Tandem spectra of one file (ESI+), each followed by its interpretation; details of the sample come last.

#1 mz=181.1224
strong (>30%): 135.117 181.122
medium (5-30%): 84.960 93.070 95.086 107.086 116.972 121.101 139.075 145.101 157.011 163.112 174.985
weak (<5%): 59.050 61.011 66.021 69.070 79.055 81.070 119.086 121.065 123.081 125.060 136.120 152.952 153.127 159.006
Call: Low-mass fragments fit 135.117 C10H15+, 125.060 C7H9O2+, 123.081 C8H11O+, 121.101 C9H13+, 121.065 C8H9O+, 119.086 C9H11+, 107.086 C8H11+, 95.086 C7H11+, 93.070 C7H9+, 81.070 C6H9+, 79.055 C6H7+, 69.070 C5H9+. Formula: undetermined. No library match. Retention 224 s.

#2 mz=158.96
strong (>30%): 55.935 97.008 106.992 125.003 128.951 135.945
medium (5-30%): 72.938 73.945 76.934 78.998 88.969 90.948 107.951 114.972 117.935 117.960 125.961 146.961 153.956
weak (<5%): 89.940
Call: Reads as inorganic or metal-containing ion. Retention 224 s.

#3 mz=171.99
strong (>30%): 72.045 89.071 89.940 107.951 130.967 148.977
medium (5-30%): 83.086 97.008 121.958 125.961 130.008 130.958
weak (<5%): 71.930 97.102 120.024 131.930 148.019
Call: Reads as inorganic or metal-containing ion. Retention 225 s.

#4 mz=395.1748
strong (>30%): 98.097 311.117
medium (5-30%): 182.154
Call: Low-mass fragments fit 98.097 C6H12N+. Formula: undetermined. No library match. Retention 225 s.

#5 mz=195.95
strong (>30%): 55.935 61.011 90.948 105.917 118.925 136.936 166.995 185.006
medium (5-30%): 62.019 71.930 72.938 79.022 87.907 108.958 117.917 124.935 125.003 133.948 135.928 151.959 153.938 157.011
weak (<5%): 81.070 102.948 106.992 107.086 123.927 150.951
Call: Reads as inorganic or metal-containing ion. Retention 225 s.

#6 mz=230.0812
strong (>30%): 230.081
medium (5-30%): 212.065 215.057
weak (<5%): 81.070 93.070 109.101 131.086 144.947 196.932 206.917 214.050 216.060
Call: Low-mass fragments fit 131.086 C10H11+, 93.070 C7H9+, 81.070 C6H9+. Formula: undetermined. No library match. Retention 226 s.

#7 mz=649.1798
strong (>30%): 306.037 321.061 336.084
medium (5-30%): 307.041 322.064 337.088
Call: Formula: undetermined. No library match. Retention 227 s.

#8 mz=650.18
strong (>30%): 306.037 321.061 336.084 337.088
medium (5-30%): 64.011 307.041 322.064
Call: Best ion formula, uncertain: C34H30N2NaO10+. The selected precursor is its M+1 isotope peak. Retention 227 s.

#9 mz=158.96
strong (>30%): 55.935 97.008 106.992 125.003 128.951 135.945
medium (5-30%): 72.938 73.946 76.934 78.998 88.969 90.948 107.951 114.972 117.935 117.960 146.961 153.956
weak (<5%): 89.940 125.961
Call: Reads as inorganic or metal-containing ion. Retention 228 s.

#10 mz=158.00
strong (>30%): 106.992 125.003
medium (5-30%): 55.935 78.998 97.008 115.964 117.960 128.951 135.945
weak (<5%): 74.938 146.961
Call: Reads as inorganic or metal-containing ion. Retention 229 s.

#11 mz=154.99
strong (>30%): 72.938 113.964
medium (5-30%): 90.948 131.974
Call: Reads as inorganic or metal-containing ion. Retention 229 s.

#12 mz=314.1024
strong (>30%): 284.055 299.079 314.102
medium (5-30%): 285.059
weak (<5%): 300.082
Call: Formula: undetermined. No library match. Retention 230 s.

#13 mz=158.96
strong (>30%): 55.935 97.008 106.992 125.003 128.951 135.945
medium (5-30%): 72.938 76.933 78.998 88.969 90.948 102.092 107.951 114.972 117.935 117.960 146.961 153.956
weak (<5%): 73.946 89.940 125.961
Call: Reads as inorganic or metal-containing ion. Retention 232 s.

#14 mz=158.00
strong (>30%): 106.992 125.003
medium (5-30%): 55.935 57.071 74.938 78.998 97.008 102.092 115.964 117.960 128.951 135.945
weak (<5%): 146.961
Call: Reads as inorganic or metal-containing ion. This scan alone may not settle the call. Retention 232 s.

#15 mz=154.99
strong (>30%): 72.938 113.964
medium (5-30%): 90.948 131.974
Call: Reads as inorganic or metal-containing ion. Retention 232 s.

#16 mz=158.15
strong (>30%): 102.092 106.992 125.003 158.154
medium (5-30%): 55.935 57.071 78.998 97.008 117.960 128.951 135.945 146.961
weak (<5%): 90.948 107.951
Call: Formula: undetermined. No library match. Retention 233 s.

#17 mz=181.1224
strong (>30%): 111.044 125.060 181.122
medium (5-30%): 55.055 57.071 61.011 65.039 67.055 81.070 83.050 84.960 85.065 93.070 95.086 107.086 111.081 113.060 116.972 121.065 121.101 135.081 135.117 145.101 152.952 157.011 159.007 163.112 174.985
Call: Low-mass fragments fit 163.112 C11H15O+, 135.117 C10H15+, 135.081 C9H11O+, 125.060 C7H9O2+, 121.101 C9H13+, 121.065 C8H9O+, 113.060 C6H9O2+, 111.081 C7H11O+, 111.044 C6H7O2+, 107.086 C8H11+, 95.086 C7H11+, 93.070 C7H9+, 85.065 C5H9O+, 83.050 C5H7O+, 81.070 C6H9+, 65.039 C5H5+, 57.071 C4H9+. Formula: undetermined. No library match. Retention 233 s.

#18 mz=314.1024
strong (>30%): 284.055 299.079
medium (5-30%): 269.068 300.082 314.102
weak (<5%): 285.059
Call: Formula: undetermined. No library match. Retention 233 s.

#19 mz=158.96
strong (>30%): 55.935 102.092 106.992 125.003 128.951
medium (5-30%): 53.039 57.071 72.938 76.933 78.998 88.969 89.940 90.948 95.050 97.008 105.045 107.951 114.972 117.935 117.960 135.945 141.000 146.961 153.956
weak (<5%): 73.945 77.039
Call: Reads as calcium adduct ion (CaC4H2NO2Na+). Retention 235 s.

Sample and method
Organism or sample type: Euphorbiaceae
Acquired on: Q-Exactive Plus
Preparation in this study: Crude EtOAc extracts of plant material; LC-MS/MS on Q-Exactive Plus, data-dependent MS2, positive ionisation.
Method: Q-Exactive Plus, ddMS2, positive mode
Setting: New Caledonia
Extract: ethyl acetate
Material: plant crude extract
Data set: New Caledonian Euphorbiaceae part2
